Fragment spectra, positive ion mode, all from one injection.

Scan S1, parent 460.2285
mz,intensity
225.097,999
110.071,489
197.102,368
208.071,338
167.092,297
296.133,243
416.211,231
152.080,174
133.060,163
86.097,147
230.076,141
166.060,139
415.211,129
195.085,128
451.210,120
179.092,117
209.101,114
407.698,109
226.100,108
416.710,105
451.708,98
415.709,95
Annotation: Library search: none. Tentative formulas, best first: C20H34N3O9+ (80% of fragment height). Small ions: 86.097 C5H12N+.

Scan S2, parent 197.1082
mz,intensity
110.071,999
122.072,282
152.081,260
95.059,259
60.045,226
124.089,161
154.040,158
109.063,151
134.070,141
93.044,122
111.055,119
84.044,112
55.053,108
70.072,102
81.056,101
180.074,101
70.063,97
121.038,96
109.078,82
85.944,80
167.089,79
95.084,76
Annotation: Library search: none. No formula scored well. Small ions: 60.045 C2H6NO+, 55.053 C4H7+.

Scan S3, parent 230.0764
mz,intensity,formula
70.029,999,C3H4NO+
98.023,431,C4H4NO2+
117.016,355,
124.040,304,C6H6NO2+
87.053,219,
97.040,218,C4H5N2O+
71.058,213,
170.026,201,
145.050,199,C6H9O4+ (C2H3N3O lost)
71.067,198,
150.015,186,
204.982,184,
156.075,180,
139.047,173,
173.960,167,
121.065,162,
73.038,144,
70.065,143,C4H8N+
126.016,132,
198.931,125,
86.097,108,C5H12N+
157.059,101,
Annotation: Best ion formula, uncertain: C8H12N3O5+.

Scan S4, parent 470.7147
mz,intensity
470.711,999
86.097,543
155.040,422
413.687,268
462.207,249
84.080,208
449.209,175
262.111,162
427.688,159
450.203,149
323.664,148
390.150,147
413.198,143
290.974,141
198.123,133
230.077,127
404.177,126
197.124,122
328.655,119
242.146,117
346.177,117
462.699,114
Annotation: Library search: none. No formula scored well. Small ions: 86.097 C5H12N+, 84.080 C5H10N+. Possible markers: 86.097 (leucine or isoleucine immonium), 84.080 (lysine or pipecolate immonium).

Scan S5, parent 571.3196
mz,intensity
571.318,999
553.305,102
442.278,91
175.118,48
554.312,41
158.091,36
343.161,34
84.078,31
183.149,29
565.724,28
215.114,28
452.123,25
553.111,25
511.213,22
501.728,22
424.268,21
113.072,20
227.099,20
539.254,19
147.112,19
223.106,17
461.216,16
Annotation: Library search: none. No formula scored well. Losses from the precursor: C5H7NO3 to 442.278. Small ions: 147.112 C6H15N2O2+, 113.072 C5H9N2O+.

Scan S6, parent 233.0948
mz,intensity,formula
61.011,999,C2H5S+
56.050,606,C3H6N+
104.052,364,C4H10NS+
122.059,293,C7H8NO+
87.043,258,C4H7O2+
140.069,244,
96.080,236,C6H10N+
87.026,180,C4H7S+
57.034,167,C3H5O+
233.095,159,C9H17N2O3S+ precursor
187.150,149,
86.096,142,C5H12N+
160.913,133,
169.099,130,
84.041,127,
113.069,123,
117.017,107,
101.003,100,
81.031,99,
194.091,93,
162.086,90,
95.086,83,C7H11+
Annotation: C9H17N2O3S+; most likely C9H16N2O3S as [M+H]+. No structure assigned. Class: Carboxylic acids and derivatives.

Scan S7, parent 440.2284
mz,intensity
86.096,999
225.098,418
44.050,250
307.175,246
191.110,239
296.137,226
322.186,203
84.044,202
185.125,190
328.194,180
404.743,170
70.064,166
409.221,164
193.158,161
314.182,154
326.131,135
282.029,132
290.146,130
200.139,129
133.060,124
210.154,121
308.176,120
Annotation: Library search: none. No formula scored well. Small ions: 86.096 C5H12N+, 70.064 C4H8N+, 44.050 C2H6N+. Possible markers: 86.096 (leucine or isoleucine immonium), 70.064 (proline immonium).

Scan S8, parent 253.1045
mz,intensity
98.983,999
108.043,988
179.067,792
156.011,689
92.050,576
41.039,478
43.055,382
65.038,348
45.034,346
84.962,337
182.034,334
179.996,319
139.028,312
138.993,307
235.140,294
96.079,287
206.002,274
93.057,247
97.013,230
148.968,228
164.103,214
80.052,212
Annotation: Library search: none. No formula scored well. Small ions: 92.050 C6H6N+, 45.034 C2H5O+, 43.055 C3H7+, 41.039 C3H5+.

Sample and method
Sample origin: Homo sapiens
MS platform: 6545 Q-TOF LC/MS
Study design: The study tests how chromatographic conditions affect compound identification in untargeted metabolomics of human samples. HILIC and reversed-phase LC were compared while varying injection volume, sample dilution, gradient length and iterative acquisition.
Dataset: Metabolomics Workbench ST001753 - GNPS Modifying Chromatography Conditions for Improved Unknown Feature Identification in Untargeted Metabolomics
